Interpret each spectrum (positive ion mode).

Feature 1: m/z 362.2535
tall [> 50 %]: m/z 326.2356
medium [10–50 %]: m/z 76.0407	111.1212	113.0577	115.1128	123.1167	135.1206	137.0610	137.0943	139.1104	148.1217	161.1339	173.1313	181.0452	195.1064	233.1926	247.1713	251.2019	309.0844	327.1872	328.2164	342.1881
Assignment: The ion is C18H36NO6+. A better scan would help confirm this. Some main peaks are unassigned, so the spectrum may be mixed. Eluted at 199 s.

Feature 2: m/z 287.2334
tall [> 50 %]: m/z 184.1696 [C11H22NO+ (*CCCNC(=O)CCCCCCC)]
medium [10–50 %]: m/z 185.1732	287.2336 [C15H31N2O3+ (precursor)]
Assignment: [M+H]+ of C15H30N2O3, probably carboxymethyl-dimethyl-[3-(octanoylamino)propyl]azanium, CCCCCCCC(=O)NCCC[N+](C)(C)CC(=O)[O-]. A better scan would help confirm this. Eluted at 200 s.
Chance of each structure for C15H30N2O3 [M+H]+: 0.72 carboxymethyl-dimethyl-[3-(octanoylamino)propyl]azanium, CCCCCCCC(=O)NCCC[N+](C)(C)CC(=O)[O-] | 0.28 other

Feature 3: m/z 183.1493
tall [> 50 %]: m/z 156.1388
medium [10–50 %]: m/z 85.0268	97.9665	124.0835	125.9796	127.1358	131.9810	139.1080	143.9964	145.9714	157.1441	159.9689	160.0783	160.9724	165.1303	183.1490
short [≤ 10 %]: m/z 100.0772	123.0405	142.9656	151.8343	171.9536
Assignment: The ion is C10H19N2O+. A better scan would help confirm this. Some main peaks are unassigned, so the spectrum may be mixed. Eluted at 200 s.

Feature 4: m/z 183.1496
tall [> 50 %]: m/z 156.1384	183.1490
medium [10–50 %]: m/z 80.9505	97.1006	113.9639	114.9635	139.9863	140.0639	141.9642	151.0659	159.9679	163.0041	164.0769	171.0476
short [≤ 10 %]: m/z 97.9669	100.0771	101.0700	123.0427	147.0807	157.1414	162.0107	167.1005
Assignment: Tentative composition C10H19N2O+. Eluted at 204 s.

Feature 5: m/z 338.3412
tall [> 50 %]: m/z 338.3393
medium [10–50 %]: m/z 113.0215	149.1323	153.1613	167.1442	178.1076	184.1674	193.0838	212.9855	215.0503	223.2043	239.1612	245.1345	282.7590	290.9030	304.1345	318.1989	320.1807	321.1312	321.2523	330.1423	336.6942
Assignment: Tentative composition C22H44NO+. Some main peaks are unassigned, so the spectrum may be mixed. Eluted at 205 s.

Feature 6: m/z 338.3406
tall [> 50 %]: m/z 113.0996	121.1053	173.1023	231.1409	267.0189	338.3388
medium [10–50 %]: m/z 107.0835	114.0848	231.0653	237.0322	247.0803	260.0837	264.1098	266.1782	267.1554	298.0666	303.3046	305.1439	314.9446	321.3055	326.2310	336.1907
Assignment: Tentative composition C22H44NO+. This spectrum alone may not be enough to confirm it. Some main peaks are unassigned, so the spectrum may be mixed. Eluted at 206 s.

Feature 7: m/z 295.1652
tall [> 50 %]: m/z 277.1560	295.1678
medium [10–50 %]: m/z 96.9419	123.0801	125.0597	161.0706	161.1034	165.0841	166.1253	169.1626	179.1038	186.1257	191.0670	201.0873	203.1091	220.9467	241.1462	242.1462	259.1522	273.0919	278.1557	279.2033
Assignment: Precursor loses H2O to 277.1560. No confident formula. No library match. Eluted at 207 s.

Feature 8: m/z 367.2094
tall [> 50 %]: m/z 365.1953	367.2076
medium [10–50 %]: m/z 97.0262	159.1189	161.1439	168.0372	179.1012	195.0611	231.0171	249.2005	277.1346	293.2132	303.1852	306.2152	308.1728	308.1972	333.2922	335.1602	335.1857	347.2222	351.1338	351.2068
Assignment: Tentative composition C16H27N6O4+. A better scan would help confirm this. Eluted at 211 s.

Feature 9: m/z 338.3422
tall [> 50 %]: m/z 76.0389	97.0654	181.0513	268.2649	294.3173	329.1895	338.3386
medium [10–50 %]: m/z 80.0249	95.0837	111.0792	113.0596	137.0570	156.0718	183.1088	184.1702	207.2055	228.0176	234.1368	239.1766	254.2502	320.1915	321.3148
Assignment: Tentative composition C22H44NO+. Some main peaks are unassigned, so the spectrum may be mixed. Eluted at 213 s.

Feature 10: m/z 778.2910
tall [> 50 %]: m/z 181.0494 [C9H9O4+]
medium [10–50 %]: m/z 133.0488 [C5H9O4+]	140.0475	153.0590	167.0748	182.0515	199.0583 [C9H11O5+]	218.0928	249.1001	250.1177	262.1751	265.1041	307.1232	325.0925 [C15H17O8+]	343.1040 [C15H19O9+]	344.1096	351.1114 [C10H23O13+]	396.1213 [C25H18NO4+]	401.1591 [C22H25O7+]	472.2233	504.0307	513.8476
Assignment: Tentative composition C37H48NO17+. Eluted at 220 s.

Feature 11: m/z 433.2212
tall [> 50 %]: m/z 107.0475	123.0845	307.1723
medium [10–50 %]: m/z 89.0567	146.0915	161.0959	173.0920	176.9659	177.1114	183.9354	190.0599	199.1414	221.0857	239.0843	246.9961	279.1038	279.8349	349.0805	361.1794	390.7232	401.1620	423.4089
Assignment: Tentative composition C24H33O7+. A better scan would help confirm this. Some main peaks are unassigned, so the spectrum may be mixed. Eluted at 222 s.

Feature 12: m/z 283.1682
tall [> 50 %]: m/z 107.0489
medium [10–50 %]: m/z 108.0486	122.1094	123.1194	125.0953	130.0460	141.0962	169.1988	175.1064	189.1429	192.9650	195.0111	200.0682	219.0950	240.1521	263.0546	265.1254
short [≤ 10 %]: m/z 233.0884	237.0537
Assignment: Tentative composition C19H23O2+. A better scan would help confirm this. Eluted at 223 s.

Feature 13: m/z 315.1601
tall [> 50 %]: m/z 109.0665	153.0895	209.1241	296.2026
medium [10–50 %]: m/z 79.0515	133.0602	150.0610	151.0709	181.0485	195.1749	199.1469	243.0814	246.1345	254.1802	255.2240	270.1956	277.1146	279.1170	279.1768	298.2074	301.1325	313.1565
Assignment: Tentative composition C19H23O4+. Some main peaks are unassigned, so the spectrum may be mixed. Eluted at 227 s.

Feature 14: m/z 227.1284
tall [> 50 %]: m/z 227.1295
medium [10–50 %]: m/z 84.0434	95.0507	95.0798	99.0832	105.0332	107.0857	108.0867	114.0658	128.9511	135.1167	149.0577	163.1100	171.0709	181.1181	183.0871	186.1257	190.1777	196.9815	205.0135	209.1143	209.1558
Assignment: Tentative composition C12H19O4+. Some main peaks are unassigned, so the spectrum may be mixed. Eluted at 228 s.

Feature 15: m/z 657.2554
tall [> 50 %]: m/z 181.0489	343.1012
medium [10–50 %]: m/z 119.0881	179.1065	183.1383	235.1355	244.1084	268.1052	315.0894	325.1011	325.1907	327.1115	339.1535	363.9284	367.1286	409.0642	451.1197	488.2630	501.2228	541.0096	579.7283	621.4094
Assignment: Tentative composition C34H41O13+. This ion alone may not settle the call. Eluted at 229 s.

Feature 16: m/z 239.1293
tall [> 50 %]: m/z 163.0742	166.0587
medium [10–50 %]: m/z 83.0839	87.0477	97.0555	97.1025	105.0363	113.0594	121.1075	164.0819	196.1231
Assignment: The ion is C13H19O4+. A better scan would help confirm this. Eluted at 243 s.

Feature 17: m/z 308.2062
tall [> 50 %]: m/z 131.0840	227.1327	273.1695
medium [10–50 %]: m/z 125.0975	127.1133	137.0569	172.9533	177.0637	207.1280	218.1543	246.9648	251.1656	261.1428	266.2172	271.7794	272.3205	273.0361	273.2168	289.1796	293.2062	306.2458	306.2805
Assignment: Tentative composition C14H30NO6+. A better scan would help confirm this. Some main peaks are unassigned, so the spectrum may be mixed. Eluted at 248 s.

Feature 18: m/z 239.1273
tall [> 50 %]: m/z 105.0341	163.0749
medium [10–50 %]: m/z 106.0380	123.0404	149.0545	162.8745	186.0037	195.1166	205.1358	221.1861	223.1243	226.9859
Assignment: The ion is C13H19O4+. A better scan would help confirm this. Some main peaks are unassigned, so the spectrum may be mixed. Eluted at 248 s.

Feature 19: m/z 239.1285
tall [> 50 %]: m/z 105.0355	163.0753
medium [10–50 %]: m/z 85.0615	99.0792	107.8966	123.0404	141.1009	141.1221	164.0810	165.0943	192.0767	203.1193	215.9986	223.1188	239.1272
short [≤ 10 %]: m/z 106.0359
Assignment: The ion is C13H19O4+. A better scan would help confirm this. Some main peaks are unassigned, so the spectrum may be mixed. Eluted at 249 s.

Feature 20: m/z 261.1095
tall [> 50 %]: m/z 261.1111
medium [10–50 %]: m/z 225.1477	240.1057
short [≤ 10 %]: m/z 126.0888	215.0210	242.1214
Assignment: Tentative composition C13H18NaO4+. A better scan would help confirm this. Eluted at 249 s.

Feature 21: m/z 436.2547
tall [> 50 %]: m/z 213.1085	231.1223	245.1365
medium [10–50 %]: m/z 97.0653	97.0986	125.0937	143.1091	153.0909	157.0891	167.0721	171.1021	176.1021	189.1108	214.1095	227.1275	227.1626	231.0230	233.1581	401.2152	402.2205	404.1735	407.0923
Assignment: The ion is C20H38NO9+. A better scan would help confirm this. Eluted at 249 s.

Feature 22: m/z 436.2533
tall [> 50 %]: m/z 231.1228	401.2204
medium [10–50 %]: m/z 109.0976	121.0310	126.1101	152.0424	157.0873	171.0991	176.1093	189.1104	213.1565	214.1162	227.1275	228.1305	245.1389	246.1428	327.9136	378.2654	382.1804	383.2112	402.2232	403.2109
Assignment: The ion is C20H38NO9+. A better scan would help confirm this. Eluted at 250 s.

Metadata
Organism or sample type: Homo sapiens
MS platform: maXis
Run details: method: C18 positive ESI, maXis Q-TOF; time: week 5.5; clinical group: healthy; material: skin swab, Face; treatment: common beauty products applied
Title: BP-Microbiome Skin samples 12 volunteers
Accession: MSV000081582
